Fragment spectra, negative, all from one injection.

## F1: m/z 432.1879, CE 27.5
59.014:10[C2H3O2-] 61.988:100 71.014:2 73.030:2 101.024:2 389.181:2
-> Best ion formula, uncertain: C19H30NO10-.

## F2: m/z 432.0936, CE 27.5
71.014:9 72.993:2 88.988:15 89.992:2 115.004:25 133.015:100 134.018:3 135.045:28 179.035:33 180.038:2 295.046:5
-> By mass alone: 115.004 C4H3O4-, 71.014 C3H3O2-.

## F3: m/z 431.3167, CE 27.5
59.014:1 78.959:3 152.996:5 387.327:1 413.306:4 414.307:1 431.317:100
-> Ion C27H43O4-, likely [M-H]- of C27H44O4; structure open.

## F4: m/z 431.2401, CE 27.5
55.019:4[C3H3O-] 58.030:3 59.014:95[C2H3O2-] 60.017:3 61.018:3 61.988:6 70.030:14[C3H4NO-] 71.014:13[C3H3O2-] 73.030:8[C3H5O2-] 83.014:5[C4H3O2-] 85.030:3 87.009:2 88.988:5[C2HO4-] 89.024:5[C3H5O3-] 96.009:31[C4H2NO2-] 101.025:7[C4H5O3-] 113.025:4[C5H5O3-] 113.036:8[C4H5N2O2-] 114.020:20[C4H4NO3-] 115.004:3 131.046:13[C4H7N2O3-] 133.015:2 142.999:5[C5H3O5-] 154.999:32 170.119:3 209.118:3 236.166:2 238.181:16[C14H24NO2- (loss of C6H11NO6)] 255.197:2 256.192:10[C14H26NO3- (loss of C6H9NO5)] 316.213:14[C16H30NO5- (loss of C4H5NO3)] 370.223:4 371.220:2 413.229:17[C20H33N2O7- (loss of H2O)] 414.228:2 431.240:100[C20H35N2O8- (precursor)]
-> Best ion formula, uncertain: C20H35N2O8-.

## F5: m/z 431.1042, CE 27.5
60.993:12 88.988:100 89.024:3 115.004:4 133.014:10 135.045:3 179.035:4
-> Tentative formulas, best first: C14H23O15- 0.86; C15H19N4O11- 0.12. Under C14H23O15-: main product ions: 133.014 C4H5O5-, 88.988 C2HO4-, 60.993 CHO3-.

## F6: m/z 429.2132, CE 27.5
59.014:100[C2H3O2-] 71.014:12[C3H3O2-] 85.030:2 89.025:17[C3H5O3-] 101.025:6[C4H5O3-] 113.025:5[C5H5O3-] 119.035:7[C4H7O4-] 143.035:2 161.046:3 179.056:5[C6H11O6-]
-> Ion C21H33O9-, likely [M-H]- of C21H34O9; structure open.

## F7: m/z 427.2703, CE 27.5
59.014:100[C2H3O2-] 275.202:4 293.212:5[C18H29O3- (loss of C5H10O4)]
-> Best ion formula, uncertain: C23H39O7-.

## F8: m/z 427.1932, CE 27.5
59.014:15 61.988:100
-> By mass alone: 59.014 C2H3O2-. Tentative formulas, best first: C16H31N2O11- 0.57.

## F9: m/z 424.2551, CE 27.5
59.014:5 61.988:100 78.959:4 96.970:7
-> By mass alone: 59.014 C2H3O2-. Tentative formulas, best first: C19H38NO9- 0.77.

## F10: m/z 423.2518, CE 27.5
78.959:13[O3P-] 110.985:11[CH4O4P-] 167.012:10[C4H8O5P-] 185.022:2 255.233:100[C16H31O2- (loss of C4H9O5P)] 256.237:11 423.252:24[C20H40O7P- (precursor)]
-> [M-H]- of C20H41O7P; a weak lead is CCCCCCCCCCCCCCCC(=O)OCC(O)COP(=O)(O)OC or something close to it. Likely class: Glycerophospholipids.
Ranked candidates for C20H41O7P [M-H]-: CCCCCCCCCCCCCCCC(=O)OCC(O)COP(=O)(O)OC (0.56); CCCCCCCCCCCCCCCC(=O)OC(CO)COP(=O)(O)OC (in silico) (0.04); (2-methoxy-3-phosphonooxypropyl) hexadecanoate, CCCCCCCCCCCCCCCC(=O)OCC(COP(=O)(O)O)OC (0.04); not listed (0.36)

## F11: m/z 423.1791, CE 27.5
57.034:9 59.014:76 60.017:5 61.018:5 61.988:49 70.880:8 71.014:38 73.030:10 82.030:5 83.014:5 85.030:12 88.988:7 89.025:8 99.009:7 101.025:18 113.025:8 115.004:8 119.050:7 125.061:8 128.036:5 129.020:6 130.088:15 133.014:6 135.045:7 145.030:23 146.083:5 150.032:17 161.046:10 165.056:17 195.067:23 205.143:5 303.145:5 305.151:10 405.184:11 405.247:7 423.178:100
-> By mass alone: 130.088 C6H12NO2-, 128.036 C5H6NO3-, 125.061 C7H9O2-, 115.004 C4H3O4-, 113.025 C5H5O3-, 101.025 C4H5O3-, 99.009 C4H3O3-, 89.025 C3H5O3-, 85.030 C4H5O2-, 83.014 C4H3O2-, 82.030 C4H4NO-, 73.030 C3H5O2-, 71.014 C3H3O2-, 59.014 C2H3O2-, 57.034 C3H5O-.

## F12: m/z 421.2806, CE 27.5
59.014:100[C2H3O2-] 61.988:3 91.040:5[C3H7O3-] 287.223:15[C16H31O4- (loss of C5H10O4)]
-> Best ion formula, uncertain: C21H41O8-.

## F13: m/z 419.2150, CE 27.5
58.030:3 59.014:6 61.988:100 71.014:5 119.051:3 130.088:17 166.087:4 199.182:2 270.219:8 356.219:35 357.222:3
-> By mass alone: 130.088 C6H12NO2-, 71.014 C3H3O2-, 59.014 C2H3O2-. Tentative formulas, best first: C17H31N4O8- 0.29.

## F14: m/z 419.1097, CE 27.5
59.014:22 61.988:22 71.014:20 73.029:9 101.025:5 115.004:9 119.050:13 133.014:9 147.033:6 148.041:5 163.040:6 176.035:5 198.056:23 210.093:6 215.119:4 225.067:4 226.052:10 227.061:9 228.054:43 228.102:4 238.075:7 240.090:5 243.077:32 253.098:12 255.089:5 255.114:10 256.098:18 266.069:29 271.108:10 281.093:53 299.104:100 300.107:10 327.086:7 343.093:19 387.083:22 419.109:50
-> Mass differences fit CH4O to 387.083, C6H8O6 to 243.077. Tentative formulas, best first: C19H19N2O9- 0.67; C20H23N2O4S2- 0.30. Under C19H19N2O9-: peaks explained: 387.083 C18H15N2O8-, 343.093 C17H15N2O6-, 299.104 C16H15N2O4-, 281.093 C16H13N2O3-, 271.108 C15H15N2O3-, 256.098 C15H14NO3-, 255.114 C15H15N2O2-, 255.089 C12H15O6-, 253.098 C15H13N2O2-, 243.077 C13H11N2O3-, 228.102 C14H14NO2-, 226.052 C13H8NO3-, 225.067 C13H9N2O2-, 215.119 C13H15N2O-, 210.093 C14H12NO-, 198.056 C12H8NO2-, 176.035 C9H6NO3-, 163.040 C9H7O3-, 148.041 C8H6NO2-, 133.014 C4H5O5-, 119.050 C8H7O-, 115.004 C4H3O4-, 101.025 C4H5O3-, 73.029 C3H5O2-, 71.014 C3H3O2-, 59.014 C2H3O2-.

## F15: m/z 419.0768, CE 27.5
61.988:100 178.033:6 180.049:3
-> Tentative formulas, best first: C15H19N2O10S- 0.76.

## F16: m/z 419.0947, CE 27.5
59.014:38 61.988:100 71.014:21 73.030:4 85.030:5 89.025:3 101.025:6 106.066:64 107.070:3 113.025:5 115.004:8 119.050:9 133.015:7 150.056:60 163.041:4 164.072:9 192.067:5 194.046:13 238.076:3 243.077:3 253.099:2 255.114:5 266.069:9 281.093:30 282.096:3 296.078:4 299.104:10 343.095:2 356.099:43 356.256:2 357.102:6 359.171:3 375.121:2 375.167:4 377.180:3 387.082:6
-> Likely metal adduct ion.

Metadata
Study organism: Carica papaya
Instrument: Q Exactive
Project: Reference metabolome of Carica papaya, several tissues, redundant spectra removed
